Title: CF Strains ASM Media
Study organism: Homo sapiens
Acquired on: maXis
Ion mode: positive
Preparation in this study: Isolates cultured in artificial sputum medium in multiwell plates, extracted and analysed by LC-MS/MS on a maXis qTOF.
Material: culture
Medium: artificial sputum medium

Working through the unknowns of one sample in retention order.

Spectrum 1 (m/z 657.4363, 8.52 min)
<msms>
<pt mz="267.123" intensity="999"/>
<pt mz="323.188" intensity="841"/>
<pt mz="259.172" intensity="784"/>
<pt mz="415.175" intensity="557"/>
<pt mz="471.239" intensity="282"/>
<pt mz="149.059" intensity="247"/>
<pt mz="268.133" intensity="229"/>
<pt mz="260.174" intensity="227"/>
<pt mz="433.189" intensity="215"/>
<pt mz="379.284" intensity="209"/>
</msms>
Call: Tentative composition C39H61O8+. A better scan would help confirm this.

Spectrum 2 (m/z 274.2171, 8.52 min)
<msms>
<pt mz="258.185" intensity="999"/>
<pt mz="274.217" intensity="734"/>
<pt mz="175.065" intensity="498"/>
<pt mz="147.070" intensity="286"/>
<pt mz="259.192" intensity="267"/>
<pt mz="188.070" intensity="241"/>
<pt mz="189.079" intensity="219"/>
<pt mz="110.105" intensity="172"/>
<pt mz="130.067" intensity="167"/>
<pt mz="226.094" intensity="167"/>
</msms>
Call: Tentative composition C18H28NO+. Much of the strong signal is not assigned to this ion.

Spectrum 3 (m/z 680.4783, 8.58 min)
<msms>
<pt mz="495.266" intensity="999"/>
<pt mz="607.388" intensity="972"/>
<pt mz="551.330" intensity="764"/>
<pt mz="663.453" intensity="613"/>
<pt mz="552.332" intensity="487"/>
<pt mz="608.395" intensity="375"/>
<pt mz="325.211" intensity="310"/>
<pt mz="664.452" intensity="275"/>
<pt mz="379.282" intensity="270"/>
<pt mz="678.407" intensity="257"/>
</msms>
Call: Tentative composition C42H67NO4P+. Class: Organic phosphoric acids and derivatives.
Assigned peaks: 495.266 C30H40O4P+ | 551.330 C34H48O4P+ | 607.388 C38H56O4P+ (C4H11N lost) | 663.453 C42H64O4P+ (NH3 lost) | 664.452 C41H63NO4P+ (CH4 lost)

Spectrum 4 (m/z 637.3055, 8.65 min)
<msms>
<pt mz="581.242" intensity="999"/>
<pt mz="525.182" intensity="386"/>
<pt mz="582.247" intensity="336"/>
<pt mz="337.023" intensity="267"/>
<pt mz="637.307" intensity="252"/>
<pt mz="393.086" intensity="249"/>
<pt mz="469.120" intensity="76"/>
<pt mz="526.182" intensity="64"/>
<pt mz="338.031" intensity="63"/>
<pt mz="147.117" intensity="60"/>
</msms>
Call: Tentative composition C33H51O8P2+.
Assigned peaks: 147.117 C11H15+ | 393.086 C15H23O8P2+ | 469.120 C21H27O8P2+ | 525.182 C25H35O8P2+ | 581.242 C29H43O8P2+ (C4H8 lost) | 637.307 C33H51O8P2+ precursor
Ranked candidates for C33H50O8P2 [M+H]+: CC(C)(C)c1ccc(OP2(=O)OCC3(CO2)COP(=O)(Oc2ccc(C(C)(C)C)cc2C(C)(C)C)OC3)c(C(C)(C)C)c1 0.47 | not listed 0.53

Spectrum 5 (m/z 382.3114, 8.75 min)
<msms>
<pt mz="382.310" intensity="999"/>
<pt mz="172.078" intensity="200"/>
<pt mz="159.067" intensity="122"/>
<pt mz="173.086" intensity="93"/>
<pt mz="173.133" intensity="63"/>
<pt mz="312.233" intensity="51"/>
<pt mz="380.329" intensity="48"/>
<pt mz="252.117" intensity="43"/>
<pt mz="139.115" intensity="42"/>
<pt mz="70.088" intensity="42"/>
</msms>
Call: Composition C26H40NO+; not identified further. A better scan would help confirm this.

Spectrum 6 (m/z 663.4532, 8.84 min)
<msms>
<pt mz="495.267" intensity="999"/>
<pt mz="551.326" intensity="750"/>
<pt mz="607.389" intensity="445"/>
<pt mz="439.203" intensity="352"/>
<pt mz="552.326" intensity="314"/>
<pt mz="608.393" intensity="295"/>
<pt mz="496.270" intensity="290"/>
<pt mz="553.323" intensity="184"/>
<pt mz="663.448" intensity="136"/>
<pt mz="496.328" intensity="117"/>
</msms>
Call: [M+H]+ of C42H63O4P; best candidate, uncertain: Tris(2,4-di-tert-butylphenyl)phosphate, CC(C)(C)c1ccc(OP(=O)(Oc2ccc(C(C)(C)C)cc2C(C)(C)C)Oc2ccc(C(C)(C)C)cc2C(C)(C)C)c(C(C)(C)C)c1. Class: Organic phosphoric acids and derivatives.
Assigned peaks: 439.203 C26H32O4P+ | 495.267 C30H40O4P+ | 551.326 C34H48O4P+ | 607.389 C38H56O4P+ (C4H8 lost) | 663.448 C42H64O4P+ precursor
Ranked candidates for C42H63O4P [M+H]+: Tris(2,4-di-tert-butylphenyl)phosphate, CC(C)(C)c1ccc(OP(=O)(Oc2ccc(C(C)(C)C)cc2C(C)(C)C)Oc2ccc(C(C)(C)C)cc2C(C)(C)C)c(C(C)(C)C)c1 0.54 | tris(2,6-ditert-butylphenyl) phosphate, CC(C)(C)c1cccc(C(C)(C)C)c1OP(=O)(Oc1c(C(C)(C)C)cccc1C(C)(C)C)Oc1c(C(C)(C)C)cccc1C(C)(C)C 0.05 | tris(2,5-ditert-butylphenyl) phosphate, CC(C)(C)c1ccc(C(C)(C)C)c(OP(=O)(Oc2cc(C(C)(C)C)ccc2C(C)(C)C)Oc2cc(C(C)(C)C)ccc2C(C)(C)C)c1 0.03 | not listed 0.38

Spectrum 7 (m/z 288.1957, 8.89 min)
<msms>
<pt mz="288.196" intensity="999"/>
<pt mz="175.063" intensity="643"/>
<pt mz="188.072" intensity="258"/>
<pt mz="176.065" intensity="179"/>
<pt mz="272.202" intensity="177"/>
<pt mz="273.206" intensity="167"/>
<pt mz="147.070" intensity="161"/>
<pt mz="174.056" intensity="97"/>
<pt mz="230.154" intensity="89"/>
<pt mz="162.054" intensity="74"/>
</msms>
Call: Composition C18H26NO2+; not identified further.

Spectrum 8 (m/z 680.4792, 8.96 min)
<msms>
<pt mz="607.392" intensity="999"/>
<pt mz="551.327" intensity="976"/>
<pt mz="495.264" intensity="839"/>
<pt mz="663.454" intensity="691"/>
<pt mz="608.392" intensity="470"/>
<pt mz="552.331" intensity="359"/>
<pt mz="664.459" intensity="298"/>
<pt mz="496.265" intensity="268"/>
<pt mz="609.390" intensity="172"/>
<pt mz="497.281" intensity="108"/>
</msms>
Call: [M+NH4]+ of C42H63O4P, probably Tris(2,4-di-tert-butylphenyl)phosphate, CC(C)(C)c1ccc(OP(=O)(Oc2ccc(C(C)(C)C)cc2C(C)(C)C)Oc2ccc(C(C)(C)C)cc2C(C)(C)C)c(C(C)(C)C)c1. Class: Organic phosphoric acids and derivatives.
Assigned peaks: 495.264 C30H40O4P+ | 497.281 C30H42O4P+ | 551.327 C34H48O4P+ | 607.392 C38H56O4P+ (C4H11N lost) | 663.454 C42H64O4P+ (NH3 lost)
Ranked candidates for C42H63O4P [M+NH4]+: Tris(2,4-di-tert-butylphenyl)phosphate, CC(C)(C)c1ccc(OP(=O)(Oc2ccc(C(C)(C)C)cc2C(C)(C)C)Oc2ccc(C(C)(C)C)cc2C(C)(C)C)c(C(C)(C)C)c1 0.73 | not listed 0.27

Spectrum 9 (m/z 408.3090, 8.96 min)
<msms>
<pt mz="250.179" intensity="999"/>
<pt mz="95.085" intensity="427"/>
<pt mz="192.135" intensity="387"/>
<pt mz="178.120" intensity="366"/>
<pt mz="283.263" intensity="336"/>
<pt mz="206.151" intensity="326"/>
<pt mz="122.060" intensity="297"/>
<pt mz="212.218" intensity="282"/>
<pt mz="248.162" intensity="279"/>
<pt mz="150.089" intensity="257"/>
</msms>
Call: Tentative composition C24H42NO4+. A better scan would help confirm this.
Assigned peaks: 95.085 C7H11+ | 122.060 C7H8NO+ | 248.162 C15H22NO2+ | 250.179 C15H24NO2+ | 283.263 C18H35O2+

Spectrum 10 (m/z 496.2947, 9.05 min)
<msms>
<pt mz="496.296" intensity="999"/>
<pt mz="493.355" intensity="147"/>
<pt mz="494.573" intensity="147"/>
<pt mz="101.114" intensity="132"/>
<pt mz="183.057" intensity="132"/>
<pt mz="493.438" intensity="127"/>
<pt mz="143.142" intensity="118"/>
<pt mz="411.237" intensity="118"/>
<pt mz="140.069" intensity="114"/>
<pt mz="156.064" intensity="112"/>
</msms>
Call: Tentative composition C28H44NNaO3P+. This ion alone may not settle the call.

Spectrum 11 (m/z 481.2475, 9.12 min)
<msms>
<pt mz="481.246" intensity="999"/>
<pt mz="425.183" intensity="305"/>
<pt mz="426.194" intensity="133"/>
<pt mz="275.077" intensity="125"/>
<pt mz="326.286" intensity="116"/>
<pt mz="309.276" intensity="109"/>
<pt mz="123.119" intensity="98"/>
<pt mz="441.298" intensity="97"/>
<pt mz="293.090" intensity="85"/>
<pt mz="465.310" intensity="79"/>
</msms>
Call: Neutral losses: C4H8 to 425.183. No formula scored well. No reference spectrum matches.

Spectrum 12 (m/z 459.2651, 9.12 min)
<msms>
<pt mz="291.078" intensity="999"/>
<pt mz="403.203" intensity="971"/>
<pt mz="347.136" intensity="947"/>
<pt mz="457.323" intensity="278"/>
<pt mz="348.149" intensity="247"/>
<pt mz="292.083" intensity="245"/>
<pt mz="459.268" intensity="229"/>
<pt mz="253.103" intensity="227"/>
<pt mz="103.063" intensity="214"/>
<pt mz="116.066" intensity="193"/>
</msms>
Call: Neutral losses: C4H8 to 403.203. Ranked ion formulas (unconfirmed): C29H35N2O3+ (55% of fragment height). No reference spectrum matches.

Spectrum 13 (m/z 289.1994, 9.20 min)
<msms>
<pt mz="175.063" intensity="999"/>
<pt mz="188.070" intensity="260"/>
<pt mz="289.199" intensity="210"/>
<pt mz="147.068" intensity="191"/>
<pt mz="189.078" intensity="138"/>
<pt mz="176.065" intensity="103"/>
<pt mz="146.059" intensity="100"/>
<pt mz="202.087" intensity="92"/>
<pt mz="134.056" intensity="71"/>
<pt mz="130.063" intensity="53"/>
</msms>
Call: Tentative composition C18H26NO2+. The selected precursor is its M+1 isotope peak.

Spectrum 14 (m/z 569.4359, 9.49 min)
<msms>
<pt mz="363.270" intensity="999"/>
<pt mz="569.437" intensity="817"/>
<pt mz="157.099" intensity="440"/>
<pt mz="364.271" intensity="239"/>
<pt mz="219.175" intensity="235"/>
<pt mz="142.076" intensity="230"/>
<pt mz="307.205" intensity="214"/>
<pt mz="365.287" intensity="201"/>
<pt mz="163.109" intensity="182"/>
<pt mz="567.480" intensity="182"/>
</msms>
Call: No formula scored well. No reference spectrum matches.

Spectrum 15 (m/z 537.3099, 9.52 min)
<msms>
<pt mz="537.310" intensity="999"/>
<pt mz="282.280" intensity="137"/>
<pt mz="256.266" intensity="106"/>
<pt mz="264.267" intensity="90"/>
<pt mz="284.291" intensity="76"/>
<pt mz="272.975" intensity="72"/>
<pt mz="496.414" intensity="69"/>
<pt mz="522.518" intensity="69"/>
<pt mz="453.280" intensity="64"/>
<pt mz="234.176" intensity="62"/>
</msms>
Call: Tentative composition C31H47NaO4P+. This ion alone may not settle the call.

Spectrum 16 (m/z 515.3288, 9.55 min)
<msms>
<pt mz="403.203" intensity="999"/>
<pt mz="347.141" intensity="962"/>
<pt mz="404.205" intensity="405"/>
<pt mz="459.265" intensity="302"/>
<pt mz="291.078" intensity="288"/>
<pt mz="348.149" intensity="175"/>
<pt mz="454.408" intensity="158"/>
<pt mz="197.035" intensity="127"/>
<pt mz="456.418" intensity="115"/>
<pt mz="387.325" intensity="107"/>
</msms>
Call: Likely formula C31H47O4P ([M+H]+, ion C31H48O4P+).
Assigned peaks: 197.035 C9H10O3P+ | 291.078 C15H16O4P+ | 347.141 C19H24O4P+ | 403.203 C23H32O4P+ | 459.265 C27H40O4P+ (C4H8 lost)
Ranked candidates for C31H47O4P [M+H]+: CC(=O)CP(=O)(Oc1ccc(C(C)(C)C)cc1C(C)(C)C)Oc1ccc(C(C)(C)C)cc1C(C)(C)C (in silico) 0.06 | CC(C)(C)c1cc2c(c(C(C)(C)C)c1)OP(=O)(O)Oc1c(cc(C(C)(C)C)cc1C(C)(C)C)CCC2 0.06 | not listed 0.88

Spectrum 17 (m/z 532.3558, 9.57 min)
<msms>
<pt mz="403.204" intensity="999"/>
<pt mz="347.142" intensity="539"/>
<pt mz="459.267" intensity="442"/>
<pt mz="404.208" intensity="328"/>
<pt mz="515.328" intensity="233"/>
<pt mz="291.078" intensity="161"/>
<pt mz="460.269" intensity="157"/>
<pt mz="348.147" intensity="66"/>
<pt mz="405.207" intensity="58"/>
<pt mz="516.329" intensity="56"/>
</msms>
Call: Tentative composition C33H46N3O3+. A better scan would help confirm this.
Assigned peaks: 291.078 C17H11N2O3+ | 347.142 C21H19N2O3+ | 403.204 C25H27N2O3+ | 459.267 C29H35N2O3+ (C4H11N lost) | 515.328 C33H43N2O3+ (NH3 lost)

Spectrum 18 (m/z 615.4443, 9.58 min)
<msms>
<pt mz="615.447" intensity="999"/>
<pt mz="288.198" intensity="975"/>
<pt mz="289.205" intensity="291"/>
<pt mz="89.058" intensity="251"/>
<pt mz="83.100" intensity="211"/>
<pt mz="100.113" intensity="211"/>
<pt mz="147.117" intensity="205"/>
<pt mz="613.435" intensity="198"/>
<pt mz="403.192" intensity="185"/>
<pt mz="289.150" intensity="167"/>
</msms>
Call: Small ions: 147.117 C11H15+, 100.113 C6H14N+. No formula scored well. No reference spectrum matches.

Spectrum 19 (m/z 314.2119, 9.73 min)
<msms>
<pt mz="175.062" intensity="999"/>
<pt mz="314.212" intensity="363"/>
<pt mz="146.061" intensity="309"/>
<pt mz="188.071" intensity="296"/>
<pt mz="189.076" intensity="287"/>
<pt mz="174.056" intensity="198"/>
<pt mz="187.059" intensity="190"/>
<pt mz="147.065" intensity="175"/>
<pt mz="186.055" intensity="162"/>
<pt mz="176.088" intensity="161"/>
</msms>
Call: Likely formula C20H27NO2 ([M+H]+, ion C20H28NO2+). Class: Quinolines and derivatives.
Assigned peaks: 146.061 C9H8NO+ | 174.056 C10H8NO2+ | 186.055 C11H8NO2+ | 188.071 C11H10NO2+ | 314.212 C20H28NO2+ precursor
Ranked candidates for C20H27NO2 [M+H]+: 1-hydroxy-2-[(Z)-undec-4-enyl]quinolin-4-one, CCCCCCC=CCCCc1cc(=O)c2ccccc2n1O 0.10 | not listed 0.90

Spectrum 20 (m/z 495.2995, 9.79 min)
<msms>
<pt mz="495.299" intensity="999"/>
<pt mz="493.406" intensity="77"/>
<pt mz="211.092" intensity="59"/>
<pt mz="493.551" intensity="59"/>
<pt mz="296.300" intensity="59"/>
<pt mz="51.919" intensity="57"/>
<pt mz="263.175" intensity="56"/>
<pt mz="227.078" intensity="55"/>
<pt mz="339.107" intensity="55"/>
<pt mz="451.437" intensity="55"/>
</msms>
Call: Composition C29H45NaO3P+; not identified further. This ion alone may not settle the call.

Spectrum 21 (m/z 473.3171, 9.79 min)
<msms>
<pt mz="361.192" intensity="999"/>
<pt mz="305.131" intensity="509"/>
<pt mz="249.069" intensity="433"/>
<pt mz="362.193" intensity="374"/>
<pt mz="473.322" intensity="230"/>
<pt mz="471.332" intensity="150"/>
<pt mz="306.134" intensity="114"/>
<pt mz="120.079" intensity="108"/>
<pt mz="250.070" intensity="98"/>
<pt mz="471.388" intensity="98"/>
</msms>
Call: Likely formula C29H45O3P ([M+H]+, ion C29H46O3P+). Class: Benzene and substituted derivatives. A better scan would help confirm this.
Assigned peaks: 305.131 C17H22O3P+ | 361.192 C21H30O3P+ | 473.322 C29H46O3P+ precursor
Ranked candidates for C29H45O3P [M+H]+: bis(2,4-ditert-butylphenyl) methyl phosphite, COP(Oc1ccc(C(C)(C)C)cc1C(C)(C)C)Oc1ccc(C(C)(C)C)cc1C(C)(C)C 0.24 | CC(C)(C)c1ccc(OP(C)(=O)Oc2ccc(C(C)(C)C)cc2C(C)(C)C)c(C(C)(C)C)c1 0.07 | Cc1cc(C(C)(C)C)c(OP(O)Oc2ccc(C(C)(C)C)cc2C(C)(C)C)c(C(C)(C)C)c1 0.03 | not listed 0.66

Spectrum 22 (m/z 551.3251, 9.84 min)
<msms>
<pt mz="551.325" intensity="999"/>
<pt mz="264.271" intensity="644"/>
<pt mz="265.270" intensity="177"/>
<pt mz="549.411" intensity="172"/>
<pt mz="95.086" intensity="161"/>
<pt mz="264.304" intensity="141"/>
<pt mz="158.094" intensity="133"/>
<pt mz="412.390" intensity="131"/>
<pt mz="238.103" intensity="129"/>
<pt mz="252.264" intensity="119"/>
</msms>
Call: Small ions: 95.086 C7H11+. No formula scored well. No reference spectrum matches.

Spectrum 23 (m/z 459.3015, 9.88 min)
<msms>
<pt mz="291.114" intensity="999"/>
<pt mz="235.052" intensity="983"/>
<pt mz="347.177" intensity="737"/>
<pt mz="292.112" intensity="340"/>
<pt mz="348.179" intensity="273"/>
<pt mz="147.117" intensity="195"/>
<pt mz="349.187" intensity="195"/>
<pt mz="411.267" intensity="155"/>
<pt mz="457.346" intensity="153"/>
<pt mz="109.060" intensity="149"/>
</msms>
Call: Composition C28H44O3P+; not identified further. A better scan would help confirm this.

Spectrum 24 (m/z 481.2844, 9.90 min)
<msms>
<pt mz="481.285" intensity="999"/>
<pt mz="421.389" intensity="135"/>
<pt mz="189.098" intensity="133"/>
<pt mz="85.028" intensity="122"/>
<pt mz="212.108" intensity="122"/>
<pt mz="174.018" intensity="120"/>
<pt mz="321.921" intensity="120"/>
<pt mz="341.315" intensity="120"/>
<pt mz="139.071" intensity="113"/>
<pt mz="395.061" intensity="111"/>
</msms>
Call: Tentative composition C30H38N2NaO2+. This ion alone may not settle the call.

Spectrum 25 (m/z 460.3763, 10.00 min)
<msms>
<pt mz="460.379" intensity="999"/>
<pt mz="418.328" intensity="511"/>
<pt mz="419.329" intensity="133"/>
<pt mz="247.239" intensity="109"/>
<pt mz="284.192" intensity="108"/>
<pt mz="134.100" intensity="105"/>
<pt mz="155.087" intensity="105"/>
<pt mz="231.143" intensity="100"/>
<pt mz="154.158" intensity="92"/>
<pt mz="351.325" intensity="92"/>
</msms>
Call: Composition C27H51NNaO3+; not identified further. This ion alone may not settle the call.

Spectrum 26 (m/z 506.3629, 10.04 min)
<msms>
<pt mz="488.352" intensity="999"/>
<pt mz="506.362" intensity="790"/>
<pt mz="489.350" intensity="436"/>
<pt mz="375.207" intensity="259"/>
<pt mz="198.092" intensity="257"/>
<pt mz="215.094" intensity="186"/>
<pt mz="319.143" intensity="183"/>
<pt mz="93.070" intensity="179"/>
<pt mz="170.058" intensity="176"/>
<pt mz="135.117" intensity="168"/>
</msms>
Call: Tentative composition C26H53NO6P+. A better scan would help confirm this.
Assigned peaks: 93.070 C7H9+ | 135.117 C10H15+ | 170.058 C4H13NO4P+ | 198.092 C13H12NO+ | 488.352 C26H51NO5P+ (H2O lost) | 506.362 C26H53NO6P+ precursor

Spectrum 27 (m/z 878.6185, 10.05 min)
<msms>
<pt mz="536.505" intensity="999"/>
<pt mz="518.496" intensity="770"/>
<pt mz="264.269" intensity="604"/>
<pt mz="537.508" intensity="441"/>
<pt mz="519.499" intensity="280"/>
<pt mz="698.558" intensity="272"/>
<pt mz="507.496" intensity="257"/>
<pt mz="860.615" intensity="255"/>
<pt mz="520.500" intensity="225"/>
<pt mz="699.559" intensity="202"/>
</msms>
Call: A weak lead: Hex2Cer 34:1;O3, C46H87NO14, [M+H]+. A better scan would help confirm this.
Assigned peaks: 264.269 C18H34N+ | 518.496 C34H64NO2+ | 536.505 C34H66NO3+ | 698.558 C40H76NO8+ | 699.559 C44H75O6+ | 860.615 C46H86NO13+ (H2O lost)

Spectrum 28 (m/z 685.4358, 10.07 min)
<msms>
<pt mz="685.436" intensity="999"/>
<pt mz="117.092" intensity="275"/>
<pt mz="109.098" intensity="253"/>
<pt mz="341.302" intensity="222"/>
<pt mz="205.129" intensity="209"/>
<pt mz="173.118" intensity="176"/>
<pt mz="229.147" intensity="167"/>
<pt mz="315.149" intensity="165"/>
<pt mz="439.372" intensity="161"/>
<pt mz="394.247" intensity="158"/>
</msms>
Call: Composition C42H63NaO4P+; not identified further. This ion alone may not settle the call.

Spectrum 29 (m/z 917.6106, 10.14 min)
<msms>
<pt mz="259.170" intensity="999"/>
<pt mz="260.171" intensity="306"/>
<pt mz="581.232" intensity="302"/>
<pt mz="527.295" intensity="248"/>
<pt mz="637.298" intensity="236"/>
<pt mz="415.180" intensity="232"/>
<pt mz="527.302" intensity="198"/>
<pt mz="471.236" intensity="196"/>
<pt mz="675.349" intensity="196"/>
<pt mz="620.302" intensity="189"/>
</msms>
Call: [M+H]+ of C56H84O10; best candidate, uncertain: CC(C)(C)c1cc(CCC(=O)OCC(CO)(COC(=O)CCc2cc(C(C)(C)C)c(O)c(C(C)(C)C)c2)COC(=O)CCc2cc(C(C)(C)C)c(O)c(C(C)(C)C)c2)cc(C(C)(C)C)c1O. A better scan would help confirm this.
Assigned peaks: 259.170 C17H23O2+ | 527.302 C31H43O7+ | 637.298 C36H45O10+ | 675.349 C40H51O9+
Ranked candidates for C56H84O10 [M+H]+: CC(C)(C)c1cc(CCC(=O)OCC(CO)(COC(=O)CCc2cc(C(C)(C)C)c(O)c(C(C)(C)C)c2)COC(=O)CCc2cc(C(C)(C)C)c(O)c(C(C)(C)C)c2)cc(C(C)(C)C)c1O 0.65 | not listed 0.35

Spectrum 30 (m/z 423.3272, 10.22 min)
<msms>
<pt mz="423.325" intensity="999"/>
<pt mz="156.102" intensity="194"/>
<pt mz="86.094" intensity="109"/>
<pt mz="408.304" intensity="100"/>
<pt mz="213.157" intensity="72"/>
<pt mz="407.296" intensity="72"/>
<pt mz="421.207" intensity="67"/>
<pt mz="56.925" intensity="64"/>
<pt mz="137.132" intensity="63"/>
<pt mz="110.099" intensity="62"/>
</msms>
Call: Small ions: 137.132 C10H17+. No formula scored well. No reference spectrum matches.
